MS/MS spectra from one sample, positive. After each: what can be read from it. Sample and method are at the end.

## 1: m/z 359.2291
72.081 9 C4H10N+
84.044 9 C4H6NO+
86.081 3
86.097 21 C5H12N+
130.049 76 C5H8NO3+
131.053 6
147.076 100 C5H11N2O3+
148.079 10
158.089 3
185.165 34 C10H21N2O+ (loss of C6H10N2O4)
186.167 3
191.079 4
229.116 4
246.145 18 C10H20N3O4+ (loss of C6H11NO)
Likely formula C16H30N4O5 ([M+H]+, ion C16H31N4O5+). Likely class: Polypeptides. Confidence 0.95. Observed at 0.6 min.
Candidates for C16H30N4O5 [M+H]+, with the chance of each: 0.21 Val-Leu-Gln, CC(C)CC(NC(=O)C(N)C(C)C)C(=O)NC(CCC(N)=O)C(=O)O; 0.12 Val-Ile-Gln, CCC(C)C(NC(=O)C(N)C(C)C)C(=O)NC(CCC(N)=O)C(=O)O; 0.67 none of these

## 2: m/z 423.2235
136.076 100 C8H10NO+
137.079 12
235.144 34 C13H19N2O2+ (loss of C7H12N2O4)
236.148 6
263.138 10 C14H19N2O3+ (loss of C6H12N2O3)
Likely formula C20H30N4O6 ([M+H]+, ion C20H31N4O6+). Confidence 0.79. Observed at 1.0 min.
Candidates for C20H30N4O6 [M+H]+, with the chance of each: 0.11 CC(NC(=O)C(C)NC(=O)C(NC(=O)C(N)Cc1ccc(O)cc1)C(C)C)C(=O)O (in silico); 0.03 CC(NC(=O)C(C)NC(=O)C(Cc1ccc(O)cc1)NC(=O)C(N)C(C)C)C(=O)O (in silico); 0.86 none of these

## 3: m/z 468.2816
70.066 16 C4H8N+
110.071 8 C5H8N3+
112.113 16
141.102 14 C7H13N2O+
155.114 2
155.154 16 C9H19N2+
156.157 3
169.098 13 C8H13N2O2+
173.092 6 C7H13N2O3+
183.148 89 C10H19N2O+
184.151 12
187.107 100 C8H15N2O3+
188.109 14
211.143 74 C11H19N2O2+
212.146 7
226.188 3
229.154 6 C11H21N2O3+
254.183 3
258.142 11 C6H20N5O6+
259.145 3
268.158 4
282.179 18 C14H24N3O3+ (loss of C8H14N2O3)
283.180 2
398.252 8
399.261 3
426.248 6
427.242 2
Likely formula C22H37N5O6 ([M+H]+, ion C22H38N5O6+). Likely class: Polypeptides. Confidence 0.86. Observed at 3.2 min.
Candidates for C22H37N5O6 [M+H]+, with the chance of each: 0.08 CC(C)CC(NC(=O)C1CCCN1)C(=O)NC(C)C(=O)N1CCCC1C(=O)NC(C)C(=O)O (in silico); 0.06 CCC(C)C(NC(=O)C1CCCN1)C(=O)NC(C)C(=O)N1CCCC1C(=O)NC(C)C(=O)O (in silico); 0.86 none of these

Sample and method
Source given for the study: food metagenome
Mass spectrometer: maXis
Study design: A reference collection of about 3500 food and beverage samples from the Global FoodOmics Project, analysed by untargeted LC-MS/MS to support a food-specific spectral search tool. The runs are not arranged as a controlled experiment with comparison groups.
Material: food and beverage
Extract: ethanol
Method: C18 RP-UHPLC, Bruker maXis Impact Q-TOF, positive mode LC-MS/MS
Data set: Global Foodomics dataset 3500
